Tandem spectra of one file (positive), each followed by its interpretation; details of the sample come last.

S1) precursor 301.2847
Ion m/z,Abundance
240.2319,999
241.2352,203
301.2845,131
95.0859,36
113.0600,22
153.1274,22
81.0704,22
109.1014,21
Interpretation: Likely lauramidopropyl dimethylamine oxide, CCCCCCCCCCCC(=O)NCCC[N+](C)(C)[O-] or a close isomer (C17H36N2O2, [M+H]+). Class: Fatty Acyls. Retention 4.6 min.
Peaks:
  240.2319 C15H30NO+ (loss of C2H7NO)
  301.2845 C17H37N2O2+ (precursor)
Possible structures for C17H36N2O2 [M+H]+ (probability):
  lauramidopropyl dimethylamine oxide, CCCCCCCCCCCC(=O)NCCC[N+](C)(C)[O-], p=0.76
  none of these, p=0.24

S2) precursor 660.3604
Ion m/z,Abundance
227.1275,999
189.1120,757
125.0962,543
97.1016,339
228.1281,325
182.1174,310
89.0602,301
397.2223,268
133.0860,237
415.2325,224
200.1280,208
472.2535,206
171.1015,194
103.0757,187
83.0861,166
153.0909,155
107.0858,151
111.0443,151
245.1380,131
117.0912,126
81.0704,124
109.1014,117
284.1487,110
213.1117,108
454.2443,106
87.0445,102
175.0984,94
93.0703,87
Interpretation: C32H54NO13+; most likely C32H53NO13 as [M+H]+. No structure assigned. Retention 4.6 min.
Peaks:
  81.0704 C6H9+
  83.0861 C6H11+
  87.0445 C4H7O2+
  89.0602 C4H9O2+
  93.0703 C7H9+
  97.1016 C7H13+
  103.0757 C5H11O2+
  107.0858 C8H11+
  109.1014 C8H13+
  111.0443 C6H7O2+
  117.0912 C6H13O2+
  125.0962 C8H13O+
  153.0909 C9H13O2+
  171.1015 C9H15O3+
  182.1174 C10H16NO2+
  189.1120 C9H17O4+
  200.1280 C10H18NO3+
  213.1117 C11H17O4+
  227.1275 C12H19O4+
  245.1380 C12H21O5+
  284.1487 C14H22NO5+
  397.2223 C21H33O7+
  415.2325 C21H35O8+
  454.2443 C23H36NO8+
  472.2535 C23H38NO9+

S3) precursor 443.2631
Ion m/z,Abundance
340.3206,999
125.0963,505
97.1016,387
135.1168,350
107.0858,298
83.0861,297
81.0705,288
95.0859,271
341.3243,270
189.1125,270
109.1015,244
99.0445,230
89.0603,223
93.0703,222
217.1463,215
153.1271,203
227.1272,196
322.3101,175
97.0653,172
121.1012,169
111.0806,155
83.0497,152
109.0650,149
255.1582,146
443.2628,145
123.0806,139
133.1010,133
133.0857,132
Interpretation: The ion is C23H39O8+. May be an in-source fragment. Retention 4.6 min.
Peaks:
  81.0705 C6H9+
  83.0497 C5H7O+
  83.0861 C6H11+
  89.0603 C4H9O2+
  93.0703 C7H9+
  95.0859 C7H11+
  97.0653 C6H9O+
  97.1016 C7H13+
  99.0445 C5H7O2+
  107.0858 C8H11+
  109.0650 C7H9O+
  109.1015 C8H13+
  111.0806 C7H11O+
  121.1012 C9H13+
  123.0806 C8H11O+
  125.0963 C8H13O+
  135.1168 C10H15+
  153.1271 C10H17O+
  189.1125 C9H17O4+
  227.1272 C12H19O4+
  255.1582 C14H23O4+
  443.2628 C23H39O8+ (precursor)

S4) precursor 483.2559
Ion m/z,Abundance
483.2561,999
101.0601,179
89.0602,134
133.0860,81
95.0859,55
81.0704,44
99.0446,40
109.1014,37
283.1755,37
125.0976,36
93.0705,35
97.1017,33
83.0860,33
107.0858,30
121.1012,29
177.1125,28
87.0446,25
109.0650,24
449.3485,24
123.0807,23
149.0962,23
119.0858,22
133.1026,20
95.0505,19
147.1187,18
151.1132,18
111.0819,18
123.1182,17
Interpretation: Ion formula probably C23H40NaO9+. Retention 4.5 min.
Peaks:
  81.0704 C6H9+
  83.0860 C6H11+
  87.0446 C4H7O2+
  89.0602 C4H9O2+
  93.0705 C7H9+
  95.0859 C7H11+
  97.1017 C7H13+
  99.0446 C5H7O2+
  101.0601 C5H9O2+
  107.0858 C8H11+
  109.0650 C7H9O+
  109.1014 C8H13+
  119.0858 C9H11+
  121.1012 C9H13+
  123.0807 C8H11O+
  149.0962 C10H13O+
  177.1125 C8H17O4+
  283.1755 C12H27O7+
  483.2561 C23H40NaO9+ (precursor)

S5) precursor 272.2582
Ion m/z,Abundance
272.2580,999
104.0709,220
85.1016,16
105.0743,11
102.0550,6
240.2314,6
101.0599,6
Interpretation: Likely 2-(Dodecyldimethylammonio)acetate, CCCCCCCCCCCC[N+](C)(C)CC(=O)[O-] or a close isomer (C16H33NO2, [M+H]+). Class: Carboxylic acids and derivatives. Retention 4.6 min.
Peaks:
  85.1016 C6H13+
  104.0709 C4H10NO2+
  272.2580 C16H34NO2+ (precursor)
Possible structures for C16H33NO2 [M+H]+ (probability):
  2-(Dodecyldimethylammonio)acetate, CCCCCCCCCCCC[N+](C)(C)CC(=O)[O-], p=0.79
  none of these, p=0.21

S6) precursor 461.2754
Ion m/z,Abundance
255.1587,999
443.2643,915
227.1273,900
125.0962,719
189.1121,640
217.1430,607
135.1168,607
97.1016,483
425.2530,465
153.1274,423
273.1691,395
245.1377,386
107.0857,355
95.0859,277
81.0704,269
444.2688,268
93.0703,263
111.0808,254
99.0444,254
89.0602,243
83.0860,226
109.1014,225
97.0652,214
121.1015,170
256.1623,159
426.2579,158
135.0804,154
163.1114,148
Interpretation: Ion formula probably C23H41O9+. This scan alone may not settle the call. Retention 4.6 min.
Peaks:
  81.0704 C6H9+
  83.0860 C6H11+
  89.0602 C4H9O2+
  93.0703 C7H9+
  95.0859 C7H11+
  97.0652 C6H9O+
  97.1016 C7H13+
  99.0444 C5H7O2+
  107.0857 C8H11+
  109.1014 C8H13+
  111.0808 C7H11O+
  121.1015 C9H13+
  125.0962 C8H13O+
  135.0804 C9H11O+
  135.1168 C10H15+
  153.1274 C10H17O+
  163.1114 C11H15O+
  189.1121 C9H17O4+
  217.1430 C11H21O4+
  227.1273 C12H19O4+
  245.1377 C12H21O5+
  255.1587 C14H23O4+
  273.1691 C14H25O5+
  425.2530 C23H37O7+ (loss of 2 H2O)
  443.2643 C23H39O8+ (loss of H2O)

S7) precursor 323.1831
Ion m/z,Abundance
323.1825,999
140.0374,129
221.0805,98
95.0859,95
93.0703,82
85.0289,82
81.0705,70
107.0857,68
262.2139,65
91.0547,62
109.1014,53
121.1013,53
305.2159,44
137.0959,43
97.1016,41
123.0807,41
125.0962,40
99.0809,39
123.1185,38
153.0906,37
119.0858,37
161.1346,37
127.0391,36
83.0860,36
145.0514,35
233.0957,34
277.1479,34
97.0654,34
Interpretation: C16H28NaO5+; most likely C16H28O5 as [M+Na]+. No structure assigned. This scan alone may not settle the call. Retention 4.6 min.
Peaks:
  81.0705 C6H9+
  83.0860 C6H11+
  85.0289 C4H5O2+
  91.0547 C7H7+
  93.0703 C7H9+
  95.0859 C7H11+
  97.0654 C6H9O+
  97.1016 C7H13+
  99.0809 C6H11O+
  107.0857 C8H11+
  109.1014 C8H13+
  119.0858 C9H11+
  121.1013 C9H13+
  123.0807 C8H11O+
  125.0962 C8H13O+
  127.0391 C6H7O3+
  137.0959 C9H13O+
  153.0906 C9H13O2+
  323.1825 C16H28NaO5+ (precursor)

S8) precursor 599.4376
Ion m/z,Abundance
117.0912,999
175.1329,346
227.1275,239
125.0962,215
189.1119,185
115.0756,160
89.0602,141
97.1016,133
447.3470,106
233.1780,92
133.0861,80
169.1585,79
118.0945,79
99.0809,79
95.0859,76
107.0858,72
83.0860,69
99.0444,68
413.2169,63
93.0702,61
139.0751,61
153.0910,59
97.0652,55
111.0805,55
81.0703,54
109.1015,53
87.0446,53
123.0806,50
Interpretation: Likely PPG (10), CC(O)COC(C)COC(C)COC(C)COC(C)COC(C)COC(C)COC(C)COC(C)COC(C)CO or a close isomer (C30H62O11, [M+H]+). Class: Organooxygen compounds. This scan alone may not settle the call. Retention 4.6 min.
Peaks:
  81.0703 C6H9+
  83.0860 C6H11+
  87.0446 C4H7O2+
  89.0602 C4H9O2+
  93.0702 C7H9+
  95.0859 C7H11+
  97.0652 C6H9O+
  97.1016 C7H13+
  99.0444 C5H7O2+
  99.0809 C6H11O+
  107.0858 C8H11+
  109.1015 C8H13+
  111.0805 C7H11O+
  115.0756 C6H11O2+
  117.0912 C6H13O2+
  123.0806 C8H11O+
  125.0962 C8H13O+
  139.0751 C8H11O2+
  153.0910 C9H13O2+
  169.1585 C11H21O+
  175.1329 C9H19O3+
  189.1119 C9H17O4+
  227.1275 C12H19O4+
Possible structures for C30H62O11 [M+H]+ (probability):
  PPG (10), CC(O)COC(C)COC(C)COC(C)COC(C)COC(C)COC(C)COC(C)COC(C)COC(C)CO, p=0.41
  CC(O)COC(C)COC(C)COC(C)COC(C)COCC(C)OCC(C)OCC(C)OCC(C)OCC(C)O, p=0.07
  none of these, p=0.52

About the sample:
Listed for the study as a whole: Homo sapiens, environmental samples
MS platform: Orbitrap (Q-Exactive)
Study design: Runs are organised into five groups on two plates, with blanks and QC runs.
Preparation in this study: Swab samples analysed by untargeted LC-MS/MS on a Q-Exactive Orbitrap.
Material: swab
